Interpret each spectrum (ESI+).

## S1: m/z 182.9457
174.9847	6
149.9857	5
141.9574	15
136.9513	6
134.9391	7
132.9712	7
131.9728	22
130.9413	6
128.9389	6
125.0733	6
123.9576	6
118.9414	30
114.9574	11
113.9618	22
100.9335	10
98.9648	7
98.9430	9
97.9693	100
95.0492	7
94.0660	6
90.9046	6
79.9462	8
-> Likely inorganic or metal-containing ion. Confidence 0.65. tR 1.1 min.

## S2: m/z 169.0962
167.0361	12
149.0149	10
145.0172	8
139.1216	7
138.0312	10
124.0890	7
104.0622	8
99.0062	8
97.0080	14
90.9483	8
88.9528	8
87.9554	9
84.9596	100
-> Ion formula probably C8H13N2O2+. This scan alone may not settle the call. Some main peaks are unassigned, so the spectrum may be mixed. tR 3.4 min.

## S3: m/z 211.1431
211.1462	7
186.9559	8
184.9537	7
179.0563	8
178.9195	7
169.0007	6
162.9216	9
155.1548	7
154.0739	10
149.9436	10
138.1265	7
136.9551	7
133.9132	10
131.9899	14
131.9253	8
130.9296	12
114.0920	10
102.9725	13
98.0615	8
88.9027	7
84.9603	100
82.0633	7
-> Ion formula probably C11H19N2O2+. This scan alone may not settle the call. Some main peaks are unassigned, so the spectrum may be mixed. tR 1.0 min.

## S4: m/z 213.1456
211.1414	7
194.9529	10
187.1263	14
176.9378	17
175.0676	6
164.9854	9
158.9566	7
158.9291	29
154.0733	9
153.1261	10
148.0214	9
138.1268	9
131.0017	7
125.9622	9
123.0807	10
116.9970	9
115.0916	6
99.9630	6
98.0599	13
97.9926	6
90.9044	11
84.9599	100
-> Small ions: 138.1268 C9H16N+. tR 3.9 min.

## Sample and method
Acquired on: maXis
Study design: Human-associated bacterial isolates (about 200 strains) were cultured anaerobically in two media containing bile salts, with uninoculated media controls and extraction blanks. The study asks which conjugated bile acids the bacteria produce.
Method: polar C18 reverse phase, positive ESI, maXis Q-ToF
Run type: blank
Project: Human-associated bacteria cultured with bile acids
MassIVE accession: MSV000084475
